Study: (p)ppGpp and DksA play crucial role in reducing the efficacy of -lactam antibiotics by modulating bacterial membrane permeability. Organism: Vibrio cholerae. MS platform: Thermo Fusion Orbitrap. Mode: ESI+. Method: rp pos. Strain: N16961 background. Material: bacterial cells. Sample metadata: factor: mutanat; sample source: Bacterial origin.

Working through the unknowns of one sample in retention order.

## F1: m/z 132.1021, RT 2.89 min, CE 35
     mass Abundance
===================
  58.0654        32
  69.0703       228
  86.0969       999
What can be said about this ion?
Mass differences fit CH2O2 to 86.0969. Peaks explained: 86.0969 C5H12N+, 69.0703 C5H9+. Tentatively Isoleucine, CCC(C)C(N)C(=O)O or a related isomer (C6H13NO2, [M+H]+). Class: Carboxylic acids and derivatives. Confidence 0.53.
Ranked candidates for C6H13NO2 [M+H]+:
Isoleucine, CCC(C)C(N)C(=O)O: 0.53
Leucine, CC(C)CC(N)C(=O)O: 0.09
Norleucine, CCCCC(N)C(=O)O: 0.03
other: 0.35

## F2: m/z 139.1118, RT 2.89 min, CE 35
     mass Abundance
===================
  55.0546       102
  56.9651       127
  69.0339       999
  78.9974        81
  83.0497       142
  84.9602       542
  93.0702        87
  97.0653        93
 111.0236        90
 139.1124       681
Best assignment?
Mass differences fit C4H8 to 83.0497. Main product ions: 97.0653 C6H9O+, 93.0702 C7H9+, 83.0497 C5H7O+, 69.0339 C4H5O+, 55.0546 C4H7+. Ion C9H15O+, likely [M+H]+ of C9H14O; structure open. Class: Organooxygen compounds. Confidence 0.84.
Ranked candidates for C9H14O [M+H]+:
Isophorone, CC1=CC(=O)CC(C)(C)C1: 0.49
3,4,5-trimethylcyclohex-2-en-1-one, CC1=CC(=O)CC(C)C1C: 0.09
3,5-dimethylcyclohept-2-en-1-one, CC1=CC(=O)CCC(C)C1: 0.05
5-ethyl-3-methylcyclohex-2-en-1-one, CCC1CC(=O)C=C(C)C1: 0.05
other: 0.32

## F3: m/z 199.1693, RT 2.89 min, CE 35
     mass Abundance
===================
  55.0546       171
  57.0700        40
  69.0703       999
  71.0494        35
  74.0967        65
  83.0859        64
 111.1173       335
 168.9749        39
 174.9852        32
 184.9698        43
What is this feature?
Ion C12H23O2+, likely [M+H]+ of C12H22O2; structure open. Confidence 0.88.

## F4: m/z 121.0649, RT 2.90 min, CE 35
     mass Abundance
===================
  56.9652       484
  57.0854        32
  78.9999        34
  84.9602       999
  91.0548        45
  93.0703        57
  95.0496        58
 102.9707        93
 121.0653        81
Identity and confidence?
Best ion formula, uncertain: C8H9O+. This spectrum alone may not be enough to confirm it. Much of the strong signal is not assigned to this ion. The spectrum may be mixed.

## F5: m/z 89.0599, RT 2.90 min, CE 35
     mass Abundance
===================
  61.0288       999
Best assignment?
Mass differences fit C2H4 to 61.0288. Ion C4H9O2+, likely [M+H]+ of C4H8O2; structure open. Confidence 0.72.
Ranked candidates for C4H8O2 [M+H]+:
Ethyl acetate, CCOC(C)=O: 0.32
Isopropyl formate, CC(C)OC=O: 0.07
1,3-Dioxane, C1COCOC1: 0.04
other: 0.57

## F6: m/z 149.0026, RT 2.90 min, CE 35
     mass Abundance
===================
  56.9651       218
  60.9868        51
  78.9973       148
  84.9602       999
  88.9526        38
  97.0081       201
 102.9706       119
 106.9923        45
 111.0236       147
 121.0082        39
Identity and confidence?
Reads as calcium adduct ion (CaC5H5N2O+). Confidence 0.70. The spectrum may be mixed.

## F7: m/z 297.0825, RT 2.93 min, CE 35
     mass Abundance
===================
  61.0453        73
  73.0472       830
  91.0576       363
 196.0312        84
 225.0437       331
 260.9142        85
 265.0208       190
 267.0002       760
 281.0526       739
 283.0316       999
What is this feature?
Reads as iron adduct ion (FeC10H25O4S+). Confidence 0.68.

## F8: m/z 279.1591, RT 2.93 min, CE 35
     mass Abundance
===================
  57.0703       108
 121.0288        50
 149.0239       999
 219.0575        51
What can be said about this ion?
Likely Dibutyl phthalate, CCCCOC(=O)c1ccccc1C(=O)OCCCC or a close isomer (C16H22O4, [M+H]+). Class: Benzene and substituted derivatives. Confidence 0.82.
Ranked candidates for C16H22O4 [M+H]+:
Dibutyl phthalate, CCCCOC(=O)c1ccccc1C(=O)OCCCC: 0.82
Diisobutyl phthalate, CC(C)COC(=O)c1ccccc1C(=O)OCC(C)C: 0.06
other: 0.12

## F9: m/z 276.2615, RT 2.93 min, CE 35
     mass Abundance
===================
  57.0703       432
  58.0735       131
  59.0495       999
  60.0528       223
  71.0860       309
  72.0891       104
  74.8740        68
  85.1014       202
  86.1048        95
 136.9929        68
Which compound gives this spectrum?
Ion C16H35O3+, likely [M+H]+ of C16H34O3; structure open. The selected precursor is its M+1 isotope peak. Confidence 0.92.

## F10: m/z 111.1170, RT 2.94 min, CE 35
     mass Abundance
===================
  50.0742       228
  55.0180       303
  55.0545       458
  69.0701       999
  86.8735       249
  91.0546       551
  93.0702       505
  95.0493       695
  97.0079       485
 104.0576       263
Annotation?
Mass differences fit C3H6 to 69.0701, C4H8 to 55.0545. The ion is C8H15+. Much of the strong signal is not assigned to this ion. The spectrum may be mixed.

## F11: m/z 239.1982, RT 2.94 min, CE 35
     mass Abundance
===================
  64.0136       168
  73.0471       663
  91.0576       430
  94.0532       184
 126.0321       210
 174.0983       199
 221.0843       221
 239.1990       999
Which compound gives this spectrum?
Likely siloxane background ion. This scan alone may not settle the call. Confidence 0.93.

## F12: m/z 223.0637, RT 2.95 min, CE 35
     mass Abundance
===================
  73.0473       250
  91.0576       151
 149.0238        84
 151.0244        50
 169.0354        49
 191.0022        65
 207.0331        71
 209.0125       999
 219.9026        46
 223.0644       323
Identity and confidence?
Likely metal adduct ion. Confidence 0.55.

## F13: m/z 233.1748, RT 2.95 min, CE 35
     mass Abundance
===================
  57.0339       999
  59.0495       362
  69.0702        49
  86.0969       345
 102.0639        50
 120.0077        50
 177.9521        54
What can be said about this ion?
Low-mass fragments fit 86.0969 C5H12N+, 59.0495 C3H7O+, 57.0339 C3H5O+. Often a marker: 86.0969 (leucine or isoleucine immonium); isomers are possible.

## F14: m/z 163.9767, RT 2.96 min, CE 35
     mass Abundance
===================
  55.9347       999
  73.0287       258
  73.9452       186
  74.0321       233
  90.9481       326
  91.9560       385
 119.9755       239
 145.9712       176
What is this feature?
Likely inorganic or metal-containing ion. Confidence 0.80.

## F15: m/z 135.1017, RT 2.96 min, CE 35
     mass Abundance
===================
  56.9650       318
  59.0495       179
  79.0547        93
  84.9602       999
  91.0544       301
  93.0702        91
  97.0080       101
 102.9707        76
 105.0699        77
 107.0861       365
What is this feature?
Best ion formula, uncertain: C6H15O3+. Much of the strong signal is not assigned to this ion. The spectrum may be mixed.

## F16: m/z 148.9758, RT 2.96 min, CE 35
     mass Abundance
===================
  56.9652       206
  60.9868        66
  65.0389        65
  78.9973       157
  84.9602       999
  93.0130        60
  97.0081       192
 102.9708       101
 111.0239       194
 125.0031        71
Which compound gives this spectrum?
Mass differences fit CH2O2 + H2O to 84.9602. The spectrum may be mixed.

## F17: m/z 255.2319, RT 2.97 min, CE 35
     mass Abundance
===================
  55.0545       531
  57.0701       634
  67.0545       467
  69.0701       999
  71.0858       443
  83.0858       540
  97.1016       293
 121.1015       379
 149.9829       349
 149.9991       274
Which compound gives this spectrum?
Ion C16H31O2+, likely [M+H]+ of C16H30O2; structure open. Confidence 0.82.

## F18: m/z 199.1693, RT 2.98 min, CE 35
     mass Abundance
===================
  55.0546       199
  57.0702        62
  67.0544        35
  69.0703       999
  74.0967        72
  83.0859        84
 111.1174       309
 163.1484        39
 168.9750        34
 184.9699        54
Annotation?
Ion C12H23O2+, likely [M+H]+ of C12H22O2; structure open. Confidence 0.88.

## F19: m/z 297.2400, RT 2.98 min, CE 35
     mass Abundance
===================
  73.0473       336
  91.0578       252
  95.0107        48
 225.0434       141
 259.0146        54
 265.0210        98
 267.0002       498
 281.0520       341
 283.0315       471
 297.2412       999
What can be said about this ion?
The ion is C16H34NaO3+. This ion alone may not settle the call. Much of the strong signal is not assigned to this ion. The spectrum may be mixed.

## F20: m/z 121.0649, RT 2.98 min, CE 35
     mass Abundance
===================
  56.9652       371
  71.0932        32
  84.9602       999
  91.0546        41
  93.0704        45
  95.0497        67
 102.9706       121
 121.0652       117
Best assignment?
Best ion formula, uncertain: C8H9O+. This spectrum alone may not be enough to confirm it. Much of the strong signal is not assigned to this ion.

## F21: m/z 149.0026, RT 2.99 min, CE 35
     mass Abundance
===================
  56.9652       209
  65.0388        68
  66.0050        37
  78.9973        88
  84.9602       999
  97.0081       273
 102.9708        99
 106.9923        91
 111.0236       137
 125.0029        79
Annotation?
Reads as calcium adduct ion (CaC5H5N2O+). Confidence 0.70. The spectrum may be mixed.

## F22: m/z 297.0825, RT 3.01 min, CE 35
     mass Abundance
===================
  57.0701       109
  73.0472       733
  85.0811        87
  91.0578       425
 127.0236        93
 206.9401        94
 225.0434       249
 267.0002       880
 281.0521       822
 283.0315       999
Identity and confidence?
Low-mass fragments fit 57.0701 C4H9+.

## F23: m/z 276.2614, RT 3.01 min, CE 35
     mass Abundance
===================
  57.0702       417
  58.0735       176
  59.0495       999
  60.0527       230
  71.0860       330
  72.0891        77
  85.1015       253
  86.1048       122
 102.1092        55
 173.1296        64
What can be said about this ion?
Ion C16H35O3+, likely [M+H]+ of C16H34O3; structure open. The selected precursor is its M+1 isotope peak. Confidence 0.92.

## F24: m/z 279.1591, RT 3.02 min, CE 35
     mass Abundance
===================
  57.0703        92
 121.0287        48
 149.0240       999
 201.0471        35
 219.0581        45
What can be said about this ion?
Likely Dibutyl phthalate, CCCCOC(=O)c1ccccc1C(=O)OCCCC or a close isomer (C16H22O4, [M+H]+). Class: Benzene and substituted derivatives. Confidence 0.82.
Ranked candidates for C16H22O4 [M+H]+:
Dibutyl phthalate, CCCCOC(=O)c1ccccc1C(=O)OCCCC: 0.82
Diisobutyl phthalate, CC(C)COC(=O)c1ccccc1C(=O)OCC(C)C: 0.06
other: 0.12

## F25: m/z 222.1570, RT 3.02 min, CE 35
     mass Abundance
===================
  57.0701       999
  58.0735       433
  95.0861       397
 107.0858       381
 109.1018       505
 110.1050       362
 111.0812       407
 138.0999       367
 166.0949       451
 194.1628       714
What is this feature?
Mass differences fit CO to 194.1628, C4H8 to 166.0949. Ion C14H21O2+, likely [M+H]+ of C14H20O2; structure open. The selected precursor is its M+1 isotope peak. Confidence 0.74.

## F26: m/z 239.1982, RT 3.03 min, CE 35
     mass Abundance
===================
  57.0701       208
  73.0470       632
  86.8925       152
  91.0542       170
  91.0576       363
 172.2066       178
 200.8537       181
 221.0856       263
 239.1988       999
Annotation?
Likely siloxane background ion. Confidence 0.95.

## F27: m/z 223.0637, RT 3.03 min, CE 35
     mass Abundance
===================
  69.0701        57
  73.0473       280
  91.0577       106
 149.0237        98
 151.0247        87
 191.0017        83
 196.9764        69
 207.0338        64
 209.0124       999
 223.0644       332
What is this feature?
Likely metal adduct ion. Confidence 0.55.

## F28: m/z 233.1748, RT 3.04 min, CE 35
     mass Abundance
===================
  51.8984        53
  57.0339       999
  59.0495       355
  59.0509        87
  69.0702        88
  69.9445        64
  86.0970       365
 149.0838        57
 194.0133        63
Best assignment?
Low-mass fragments fit 86.0970 C5H12N+, 59.0495 C3H7O+, 57.0339 C3H5O+. Often a marker: 86.0970 (leucine or isoleucine immonium); isomers are possible.

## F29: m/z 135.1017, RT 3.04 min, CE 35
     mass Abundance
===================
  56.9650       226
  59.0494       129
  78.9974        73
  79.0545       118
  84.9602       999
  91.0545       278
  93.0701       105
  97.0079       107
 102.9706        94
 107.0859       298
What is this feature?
Best ion formula, uncertain: C6H15O3+. Much of the strong signal is not assigned to this ion. The spectrum may be mixed.

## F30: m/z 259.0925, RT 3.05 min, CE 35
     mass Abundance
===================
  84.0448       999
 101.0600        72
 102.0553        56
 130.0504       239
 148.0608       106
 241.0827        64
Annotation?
Mass differences fit C5H7NO3 to 130.0504. Tentatively Glu-glu, NC(CCC(=O)O)C(=O)NC(CCC(=O)O)C(=O)O or a related isomer (C10H16N2O7, [M+H-H2O]+). Class: Carboxylic acids and derivatives. Confidence 0.53.
Ranked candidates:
Glu-glu, NC(CCC(=O)O)C(=O)NC(CCC(=O)O)C(=O)O as [M+H-H2O]+: 0.53
PyroGlu-Glu, O=C(O)CCC(NC(=O)C1CCC(=O)N1)C(=O)O as [M+H]+: 0.17
.gamma.-Glutamyl-L-glutamic Acid, NC(CCC(=O)NC(CCC(=O)O)C(=O)O)C(=O)O as [M+H-H2O]+: 0.08
other: 0.22

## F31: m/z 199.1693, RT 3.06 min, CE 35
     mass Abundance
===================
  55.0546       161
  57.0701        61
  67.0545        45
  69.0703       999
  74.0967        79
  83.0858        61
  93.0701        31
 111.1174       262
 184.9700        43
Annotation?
Ion C12H23O2+, likely [M+H]+ of C12H22O2; structure open. Confidence 0.88.

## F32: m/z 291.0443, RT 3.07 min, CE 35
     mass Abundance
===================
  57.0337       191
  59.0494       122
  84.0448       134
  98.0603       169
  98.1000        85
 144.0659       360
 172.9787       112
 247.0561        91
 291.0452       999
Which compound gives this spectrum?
Mass differences fit CO2 to 247.0561. Low-mass fragments fit 84.0448 C4H6NO+, 59.0494 C3H7O+, 57.0337 C3H5O+. Often a marker: 84.0448 (glutamate or glutamine fragment); isomers are possible. Formula candidates: C8H16N2NaO4S2+ 0.22.

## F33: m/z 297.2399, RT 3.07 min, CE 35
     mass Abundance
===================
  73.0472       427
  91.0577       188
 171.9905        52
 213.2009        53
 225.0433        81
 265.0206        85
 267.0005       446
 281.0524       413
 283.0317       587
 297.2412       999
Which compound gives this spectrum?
The ion is C16H34NaO3+. This ion alone may not settle the call. Much of the strong signal is not assigned to this ion. The spectrum may be mixed.

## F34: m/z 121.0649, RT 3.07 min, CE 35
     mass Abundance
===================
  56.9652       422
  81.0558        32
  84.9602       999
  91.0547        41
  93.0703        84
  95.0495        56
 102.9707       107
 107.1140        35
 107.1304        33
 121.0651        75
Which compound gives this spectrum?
Best ion formula, uncertain: C8H9O+. This spectrum alone may not be enough to confirm it. Much of the strong signal is not assigned to this ion. The spectrum may be mixed.
